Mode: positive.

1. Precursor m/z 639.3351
81.070	54	C6H9+
95.085	55	C7H11+
107.085	76	C8H11+
109.101	52	C8H13+
125.096	98	C8H13O+
189.112	68	C9H17O4+
211.094	113	C9H16NaO4+
227.127	176	C12H19O4+
451.230	144	C22H36NaO8+
639.332	999	precursor
ID: Best ion formula, uncertain: C31H52NaO12+. It comes off at 6.0 min.

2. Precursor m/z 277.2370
57.070	256	C4H9+
71.086	454	C5H11+
85.101	229	C6H13+
89.060	999
93.070	79	C7H9+
107.086	69	C8H11+
121.101	73	C9H13+
130.086	76
133.086	223
151.096	352	C6H15O4+
ID: [M+H]+ of C15H32O4; best candidate, uncertain: 2-[2-(2-nonoxyethoxy)ethoxy]ethanol, CCCCCCCCCOCCOCCOCCO. Class: Organooxygen compounds. It comes off at 6.1 min.
Structure candidates for C15H32O4 [M+H]+, most likely first: 56% 2-[2-(2-nonoxyethoxy)ethoxy]ethanol, CCCCCCCCCOCCOCCOCCO | 44% not listed

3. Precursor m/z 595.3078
95.086	48	C7H11+
97.101	41	C7H13+
125.096	65	C8H13O+
181.083	69	C8H14NaO3+
189.112	46	C9H17O4+
211.094	91	C9H16NaO4+
227.127	85	C12H19O4+
407.203	175	C20H32NaO7+
437.214	86	C21H34NaO8+
595.305	999	precursor
ID: Best ion formula, uncertain: C29H48NaO11+. This ion alone may not settle the call. It comes off at 5.9 min.

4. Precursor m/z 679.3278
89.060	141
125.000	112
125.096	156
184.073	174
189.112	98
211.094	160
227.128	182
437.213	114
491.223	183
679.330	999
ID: Fragments with one fitting formula: 125.096 C8H13O+, 89.060 C4H9O2+. Possible markers: 89.060 (polyethylene glycol unit). No confident formula. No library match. It comes off at 6.0 min.

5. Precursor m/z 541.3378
59.049	283	C3H7O+
67.054	515	C5H7+
97.101	605	C7H13+
109.101	784	C8H13+
125.096	989	C8H13O+
189.112	999	C9H17O4+
227.127	515	C12H19O4+
369.227	582	C20H33O6+
399.237	365	C21H35O7+
541.339	765	precursor
ID: Best ion formula, uncertain: C29H49O9+. A better scan would help confirm this. It comes off at 6.1 min.

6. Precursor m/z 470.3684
57.070	140	C4H9+
71.086	334	C5H11+
85.101	211	C6H13+
89.060	999	C4H9O2+
133.086	523	C6H13O3+
177.112	188	C8H17O4+
215.201	103	C13H27O2+
259.227	76
327.201	104	C14H31O8+
453.342	236	C23H49O8+ (loss of NH3)
ID: Tentatively CCCCCCCCCOCCOCCOCCOCCOCCOCCOCCO or a related isomer (C23H48O8, [M+NH4]+). Class: Organooxygen compounds. It comes off at 6.1 min.
Structure candidates for C23H48O8 [M+NH4]+, most likely first: 41% CCCCCCCCCOCCOCCOCCOCCOCCOCCOCCO | 3% CCC(C)CCCCCOCCOCCOCCOCCOCCOCCOCCO (in silico) | 3% CC(C)CCCCCCOCCOCCOCCOCCOCCOCCOCCO (in silico) | 53% not listed

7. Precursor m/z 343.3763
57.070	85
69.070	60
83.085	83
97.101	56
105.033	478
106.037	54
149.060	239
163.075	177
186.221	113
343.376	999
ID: Best ion formula, uncertain: C22H48NO+. What was isolated is the M+1 isotope of that ion. It comes off at 6.0 min.

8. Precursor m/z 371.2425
57.070	904	C4H9+
83.085	223	C6H11+
93.070	217	C7H9+
97.101	572	C7H13+
109.101	213	C8H13+
125.096	735	C8H13O+
127.112	482	C8H15O+
189.112	587	C9H17O4+
227.128	204	C12H19O4+
371.242	999	precursor
ID: Best ion formula, uncertain: C20H35O6+. It comes off at 6.0 min.

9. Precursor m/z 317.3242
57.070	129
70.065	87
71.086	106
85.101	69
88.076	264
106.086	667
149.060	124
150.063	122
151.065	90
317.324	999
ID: Fragments with one fitting formula: 106.086 C4H12NO2+, 88.076 C4H10NO+, 85.101 C6H13+, 71.086 C5H11+, 70.065 C4H8N+, 57.070 C4H9+. No confident formula. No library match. It comes off at 6.1 min.

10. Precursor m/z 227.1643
81.070	291	C6H9+
95.085	446	C7H11+
97.101	288	C7H13+
100.112	328
109.101	999	C8H13+
123.080	370	C8H11O+
125.096	500	C8H13O+
127.112	368	C8H15O+
151.112	398	C10H15O+ (loss of C3H8O2)
209.152	461
ID: Ion C13H23O3+, likely [M+H]+ of C13H22O3; structure open. It comes off at 5.9 min.

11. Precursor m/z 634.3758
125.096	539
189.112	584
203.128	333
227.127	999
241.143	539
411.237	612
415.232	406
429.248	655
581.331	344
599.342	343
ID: Fragments with one fitting formula: 125.096 C8H13O+. No confident formula. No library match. It comes off at 6.0 min.

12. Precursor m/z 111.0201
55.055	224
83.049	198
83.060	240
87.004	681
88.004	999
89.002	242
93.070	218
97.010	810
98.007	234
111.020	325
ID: No confident formula. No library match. It comes off at 6.0 min.

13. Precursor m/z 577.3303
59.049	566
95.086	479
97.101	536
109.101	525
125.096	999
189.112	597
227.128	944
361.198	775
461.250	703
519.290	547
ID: Fragments with one fitting formula: 125.096 C8H13O+, 109.101 C8H13+, 97.101 C7H13+, 95.086 C7H11+, 59.049 C3H7O+. No confident formula. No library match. It comes off at 6.0 min.

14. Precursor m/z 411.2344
57.070	34	C4H9+
81.070	29	C6H9+
99.044	31	C5H7O2+
125.096	28	C8H13O+
127.112	30	C8H15O+
199.169	33	C12H23O2+
201.148	96	C11H21O3+
211.094	186	C9H16NaO4+
267.120	42	C12H20NaO5+
411.235	999	precursor
ID: Best ion formula, uncertain: C20H36NaO7+. It comes off at 6.0 min.

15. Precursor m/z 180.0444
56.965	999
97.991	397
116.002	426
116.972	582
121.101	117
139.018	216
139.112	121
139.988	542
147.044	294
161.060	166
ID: No confident formula. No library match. It comes off at 6.1 min.

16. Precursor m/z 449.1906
115.075	444	C6H11O2+
221.055	999	C6H15NaO5P+
222.058	42
335.123	618	C12H25NaO7P+
336.126	50
ID: Ion C18H35NaO9P+, likely [M+Na]+ of C18H35O9P; structure open. It comes off at 6.1 min.
Structure candidates for C18H35O9P [M+Na]+, most likely first: 13% CCCCOCCOP(=O)(OCCOC(=O)CCC)OCCOC(=O)CCC (in silico) | 6% CCCCOCCOP(=O)(OCCOC(=O)C(C)C)OCCOC(=O)C(C)C (in silico) | 81% not listed

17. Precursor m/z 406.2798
57.070	272	C4H9+
97.101	183	C7H13+
125.096	315	C8H13O+
127.112	236	C8H15O+
189.112	337	C9H17O4+
201.149	486	C11H21O3+
227.128	607
245.138	249	C12H21O5+
371.243	999	C20H35O6+ (loss of H2O + NH3)
372.246	162
ID: Best ion formula, uncertain: C20H40NO7+. It comes off at 6.1 min.

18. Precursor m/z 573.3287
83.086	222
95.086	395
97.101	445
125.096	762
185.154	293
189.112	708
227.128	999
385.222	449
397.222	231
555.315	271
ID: Ranked ion formulas (unconfirmed): C30H45N4O7+, score 0.56. Top candidate: [M+H]+ of C30H44N4O7. Assuming C30H45N4O7+: peaks explained: 227.128 C12H19O4+, 189.112 C9H17O4+, 185.154 C11H21O2+, 125.096 C8H13O+, 97.101 C7H13+, 95.086 C7H11+, 83.086 C6H11+. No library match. It comes off at 5.9 min.

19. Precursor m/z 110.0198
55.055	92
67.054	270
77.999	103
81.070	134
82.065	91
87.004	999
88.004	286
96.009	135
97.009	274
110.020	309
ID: No confident formula. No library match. It comes off at 6.0 min.

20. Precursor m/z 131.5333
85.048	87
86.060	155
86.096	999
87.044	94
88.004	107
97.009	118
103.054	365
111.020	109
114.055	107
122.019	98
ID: No confident formula. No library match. It comes off at 6.0 min.

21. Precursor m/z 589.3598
97.101	496	C7H13+
125.096	781	C8H13O+
139.112	277	C9H15O+
189.112	844	C9H17O4+
203.128	336	C10H19O4+
227.128	999	C12H19O4+
241.143	252	C13H21O4+
383.245	250
385.222	292	C20H33O7+
401.257	296
ID: Best ion formula, uncertain: C30H53O11+. It comes off at 5.9 min.

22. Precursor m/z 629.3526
89.060	869	C4H9O2+
97.101	282	C7H13+
125.096	513	C8H13O+
133.086	411	C6H13O3+
133.101	317	C10H13+
151.112	367	C10H15O+
189.112	468	C9H17O4+
227.128	999	C12H19O4+
253.143	476	C14H21O4+
423.237	412	C23H35O7+
ID: Ion C32H53O12+, likely [M+H]+ of C32H52O12; structure open. It comes off at 6.1 min.

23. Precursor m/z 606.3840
97.101	506	C7H13+
125.096	777	C8H13O+
139.112	446	C9H15O+
189.112	999	C9H17O4+
203.128	495	C10H19O4+
227.128	927	C12H19O4+
241.143	417	C13H21O4+
383.243	437	C21H35O6+
401.253	587	C21H37O7+
571.348	417	C30H51O10+ (loss of H2O + NH3)
ID: Best ion formula, uncertain: C30H56NO11+. It comes off at 5.9 min.

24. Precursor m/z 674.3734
59.049	136	C3H7O+
97.101	270	C7H13+
125.096	419	C8H13O+
189.112	469	C9H17O4+
227.128	999	C12H19O4+
397.222	313	C21H33O7+
415.232	277	C21H35O8+
451.232	138	C24H35O8+
469.243	467	C24H37O9+
639.337	182	C33H51O12+ (loss of H2O + NH3)
ID: Best ion formula, uncertain: C33H56NO13+. This ion alone may not settle the call. It comes off at 5.9 min.

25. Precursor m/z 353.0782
67.054	226	C5H7+
81.070	386	C6H9+
93.070	218	C7H9+
95.085	346	C7H11+
103.075	265	C5H11O2+
105.033	338	C7H5O+
107.085	203	C8H11+
109.101	327	C8H13+
121.101	230	C9H13+
353.078	999	precursor
ID: Ion C18H18KO5+, likely [M+K]+ of C18H18O5; structure open. A better scan would help confirm this. It comes off at 6.0 min.

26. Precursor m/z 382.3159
57.070	144	C4H9+
71.086	337	C5H11+
85.101	208	C6H13+
89.060	999	C4H9O2+
133.086	528	C6H13O3+
177.112	124	C8H17O4+
215.200	81
239.149	246	C10H23O6+
365.290	451	C19H41O6+ (loss of NH3)
366.293	65
ID: Tentatively 3,6,9,12,15-Pentaoxatetracosan-1-ol, CCCCCCCCCOCCOCCOCCOCCOCCO or a related isomer (C19H40O6, [M+NH4]+). Class: Organooxygen compounds. It comes off at 6.1 min.
Structure candidates for C19H40O6 [M+NH4]+, most likely first: 37% 3,6,9,12,15-Pentaoxatetracosan-1-ol, CCCCCCCCCOCCOCCOCCOCCOCCO | 7% CCC(C)CCCCCOCCOCCOCCOCCOCCO | 7% CCCCCCC(C)COCCOCCOCCOCCOCCO | 5% CCCC(C)CCCCOCCOCCOCCOCCOCCO | 5% CCCCCC(C)CCOCCOCCOCCOCCOCCO | 39% not listed

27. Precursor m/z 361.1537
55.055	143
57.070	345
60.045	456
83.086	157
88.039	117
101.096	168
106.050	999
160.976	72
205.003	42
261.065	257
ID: Fragments with one fitting formula: 106.050 C3H8NO3+, 101.096 C6H13O+, 88.039 C3H6NO2+, 83.086 C6H11+, 60.045 C2H6NO+, 57.070 C4H9+, 55.055 C4H7+. Ranked ion formulas (unconfirmed): C14H25N4O5S+, score 0.24. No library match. It comes off at 6.1 min.

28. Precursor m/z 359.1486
105.034	134	C7H5O+ benzoyl
149.060	999	C9H9O2+
150.063	52
ID: Likely Triethylene glycol dibenzoate, O=C(OCCOCCOCCOC(=O)c1ccccc1)c1ccccc1 (C20H22O6, [M+H]+). It comes off at 6.0 min.
Structure candidates for C20H22O6 [M+H]+, most likely first: 89% Triethylene glycol dibenzoate, O=C(OCCOCCOCCOC(=O)c1ccccc1)c1ccccc1 | 11% not listed

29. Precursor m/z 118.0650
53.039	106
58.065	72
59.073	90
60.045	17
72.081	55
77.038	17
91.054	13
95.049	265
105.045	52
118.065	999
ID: Ion formula C8H8N+; adduct and structure open. It comes off at 6.0 min.

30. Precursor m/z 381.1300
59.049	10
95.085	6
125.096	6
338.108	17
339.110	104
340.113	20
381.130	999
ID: Ion formula C20H22NaO6+; adduct and structure open. This ion alone may not settle the call. It comes off at 6.0 min.

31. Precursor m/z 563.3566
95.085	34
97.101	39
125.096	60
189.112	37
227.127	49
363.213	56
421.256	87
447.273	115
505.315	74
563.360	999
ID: Fragments with one fitting formula: 125.096 C8H13O+, 97.101 C7H13+, 95.085 C7H11+. Ranked ion formulas (unconfirmed): C30H52NaO8+, score 0.16. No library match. It comes off at 5.9 min.

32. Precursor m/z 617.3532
97.101	425	C7H13+
125.096	658	C8H13O+
139.112	319	C9H15O+
189.112	744	C9H17O4+
203.128	397	C10H19O4+
227.127	999	C12H19O4+
241.143	540	C13H21O4+
411.237	583	C22H35O7+
415.232	341	C21H35O8+
429.248	560	C22H37O8+
ID: Best ion formula, uncertain: C31H53O12+. It comes off at 6.0 min.

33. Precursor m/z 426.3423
57.070	140	C4H9+
71.086	316	C5H11+
73.065	51	C4H9O+
85.101	193	C6H13+
89.060	999	C4H9O2+
133.086	481	C6H13O3+
177.112	172	C8H17O4+
215.201	104	C13H27O2+
283.175	155	C12H27O7+
409.316	317	C21H45O7+ (loss of NH3)
ID: [M+NH4]+ of C21H44O7; best candidate, uncertain: CCCCCCCCCOCCOCCOCCOCCOCCOCCO. Class: Organooxygen compounds. It comes off at 6.1 min.
Structure candidates for C21H44O7 [M+NH4]+, most likely first: 64% CCCCCCCCCOCCOCCOCCOCCOCCOCCO | 36% not listed

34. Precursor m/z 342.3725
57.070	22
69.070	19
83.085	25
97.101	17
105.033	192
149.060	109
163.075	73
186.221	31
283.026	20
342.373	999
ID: Best ion formula, uncertain: C22H48NO+. A better scan would help confirm this. It comes off at 6.1 min.

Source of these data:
Source given for the study: built environment
Instrument: Q Exactive
Sample metadata: setting: teaching building; material: metal surface swab; extract: 50% ethanol; method: C18 positive ESI Q Exactive Plus; surface location: floor_addIfOfficeOrLab
Dataset: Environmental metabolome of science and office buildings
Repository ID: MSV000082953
